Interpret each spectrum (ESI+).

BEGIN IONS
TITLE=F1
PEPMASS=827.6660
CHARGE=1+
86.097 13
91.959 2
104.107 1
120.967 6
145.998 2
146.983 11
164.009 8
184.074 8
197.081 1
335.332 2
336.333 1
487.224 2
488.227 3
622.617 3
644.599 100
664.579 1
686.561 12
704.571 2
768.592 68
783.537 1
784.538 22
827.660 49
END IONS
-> Ion formula probably C45H93N2NaO7P+. This ion alone may not settle the call. (p = 0.73). It comes off at 12.0 min. Energy setting: 25.

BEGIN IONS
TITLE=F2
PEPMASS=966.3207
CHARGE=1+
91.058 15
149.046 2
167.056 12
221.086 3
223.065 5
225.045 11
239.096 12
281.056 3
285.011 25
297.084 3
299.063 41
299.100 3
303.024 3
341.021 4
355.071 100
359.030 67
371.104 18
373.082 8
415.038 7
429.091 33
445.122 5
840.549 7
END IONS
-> Likely siloxane background ion. (p = 0.95). It comes off at 11.8 min. Energy setting: 25.

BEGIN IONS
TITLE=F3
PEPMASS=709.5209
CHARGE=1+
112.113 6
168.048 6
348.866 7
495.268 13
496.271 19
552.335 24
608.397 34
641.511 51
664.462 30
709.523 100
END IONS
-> Ion formula probably C43H74KO5+. This ion alone may not settle the call. It comes off at 12.2 min. Energy setting: 25.

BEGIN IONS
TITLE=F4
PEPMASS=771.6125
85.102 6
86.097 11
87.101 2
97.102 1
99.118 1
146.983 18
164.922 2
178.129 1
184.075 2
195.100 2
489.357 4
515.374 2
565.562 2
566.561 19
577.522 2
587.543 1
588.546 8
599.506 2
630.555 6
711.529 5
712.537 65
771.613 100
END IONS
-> Low-mass fragments fit 86.097 C5H12N+, 85.102 C6H13+. It comes off at 12.0 min. Energy setting: 25.

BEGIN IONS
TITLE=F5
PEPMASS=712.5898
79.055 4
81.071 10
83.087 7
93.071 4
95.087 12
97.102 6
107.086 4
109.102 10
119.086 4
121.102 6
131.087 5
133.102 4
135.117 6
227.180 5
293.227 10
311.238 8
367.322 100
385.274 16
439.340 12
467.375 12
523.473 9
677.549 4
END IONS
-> Ion formula C45H78NO5+; adduct and structure open. It comes off at 12.1 min. Energy setting: 25.

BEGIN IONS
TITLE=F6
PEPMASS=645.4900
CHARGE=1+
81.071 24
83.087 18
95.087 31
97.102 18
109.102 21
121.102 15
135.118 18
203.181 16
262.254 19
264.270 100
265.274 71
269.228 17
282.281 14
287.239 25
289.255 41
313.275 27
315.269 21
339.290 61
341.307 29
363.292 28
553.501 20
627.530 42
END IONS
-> Ion formula C38H70KO5+; adduct and structure open. This ion alone may not settle the call. It comes off at 12.0 min. Energy setting: 25.

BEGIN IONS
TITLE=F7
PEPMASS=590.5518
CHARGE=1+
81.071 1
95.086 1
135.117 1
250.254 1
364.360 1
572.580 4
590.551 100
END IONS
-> Ion formula C36H73NNaO3+; adduct and structure open. This ion alone may not settle the call. It comes off at 12.0 min. Energy setting: 25.

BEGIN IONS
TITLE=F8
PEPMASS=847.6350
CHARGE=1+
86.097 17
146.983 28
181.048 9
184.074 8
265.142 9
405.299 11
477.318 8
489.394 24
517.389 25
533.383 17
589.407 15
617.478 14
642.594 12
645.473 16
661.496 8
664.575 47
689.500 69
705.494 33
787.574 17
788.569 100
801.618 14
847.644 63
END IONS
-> Ion formula C49H88N2O7P+; adduct and structure open. This ion alone may not settle the call. It comes off at 12.1 min. Energy setting: 25.

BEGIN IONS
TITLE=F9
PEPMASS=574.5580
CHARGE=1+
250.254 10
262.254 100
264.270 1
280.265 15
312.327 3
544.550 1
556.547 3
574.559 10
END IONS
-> Peaks explained: 280.265 C18H34NO+, 250.254 C17H32N+. Ion formula C38H72NO2+; adduct and structure open. It comes off at 11.8 min. Energy setting: 25.

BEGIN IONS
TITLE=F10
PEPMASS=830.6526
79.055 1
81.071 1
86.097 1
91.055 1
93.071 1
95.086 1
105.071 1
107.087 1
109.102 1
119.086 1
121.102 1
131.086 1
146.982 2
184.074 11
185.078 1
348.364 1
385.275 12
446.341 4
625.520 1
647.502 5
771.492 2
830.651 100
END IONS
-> Low-mass fragments fit 95.086 C7H11+, 86.097 C5H12N+, 81.071 C6H9+. It comes off at 11.9 min. Energy setting: 25.

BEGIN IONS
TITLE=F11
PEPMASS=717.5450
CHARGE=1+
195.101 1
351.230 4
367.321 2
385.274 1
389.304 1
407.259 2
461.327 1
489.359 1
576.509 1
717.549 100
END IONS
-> Ion formula C45H74NaO5+; adduct and structure open. This ion alone may not settle the call. (p = 0.95). It comes off at 12.1 min. Energy setting: 25.

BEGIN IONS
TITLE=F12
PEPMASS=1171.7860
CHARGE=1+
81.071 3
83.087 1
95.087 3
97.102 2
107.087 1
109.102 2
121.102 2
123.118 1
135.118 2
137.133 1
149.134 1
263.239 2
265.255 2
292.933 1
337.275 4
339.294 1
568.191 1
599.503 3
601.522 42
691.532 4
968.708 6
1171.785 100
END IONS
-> Losses from the precursor: C8H13NO5 to 968.708. Low-mass fragments fit 95.087 C7H11+, 81.071 C6H9+. It comes off at 12.1 min. Energy setting: 25.

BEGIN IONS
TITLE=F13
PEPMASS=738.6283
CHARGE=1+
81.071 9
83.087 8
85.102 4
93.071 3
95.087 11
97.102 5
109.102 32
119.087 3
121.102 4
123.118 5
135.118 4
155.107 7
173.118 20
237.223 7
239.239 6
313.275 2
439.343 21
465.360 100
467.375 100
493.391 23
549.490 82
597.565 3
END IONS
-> Peaks explained: 549.490 C35H65O4+, 467.375 C28H51O5+, 465.360 C28H49O5+, 173.118 C9H17O3+, 109.102 C8H13+, 95.087 C7H11+. [M+NH4]+ of C44H80O7; a weak lead is CCCCCC=CCC=CCCCCCCCC(=O)OCC(CO)COC(=O)CCCC(=O)OC(CCCCCCCC)CCCCCCCC or something close to it. (p = 0.52). It comes off at 12.1 min. Energy setting: 25.

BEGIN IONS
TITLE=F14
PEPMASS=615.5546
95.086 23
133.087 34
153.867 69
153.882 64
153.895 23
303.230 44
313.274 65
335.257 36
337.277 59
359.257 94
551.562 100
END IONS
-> Low-mass fragments fit 133.087 C6H13O3+, 95.086 C7H11+. Often a marker: 133.087 (polyethylene glycol unit); isomers are possible. The spectrum may be mixed. It comes off at 11.8 min. Energy setting: 25.

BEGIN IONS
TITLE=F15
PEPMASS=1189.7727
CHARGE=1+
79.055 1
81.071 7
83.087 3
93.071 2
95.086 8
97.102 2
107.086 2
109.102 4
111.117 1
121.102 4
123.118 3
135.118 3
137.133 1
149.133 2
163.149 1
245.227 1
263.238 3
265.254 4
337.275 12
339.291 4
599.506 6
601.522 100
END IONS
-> Fragment formulas: 95.086 C7H11+, 81.071 C6H9+. Ion formula probably C63H115O16P2+. Some main peaks are unassigned, so the spectrum may be mixed. It comes off at 12.1 min. Energy setting: 25.

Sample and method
Acquired on: Thermo Q Exactive Plus Orbitrap
Run details: method: positive mode, reversed phase C18; run type: pooled QC; chromatography: Reversed phase; ACQUITY UPLC CSH C18 (100 x 2.1mm,1.7um); material: Liver
Project: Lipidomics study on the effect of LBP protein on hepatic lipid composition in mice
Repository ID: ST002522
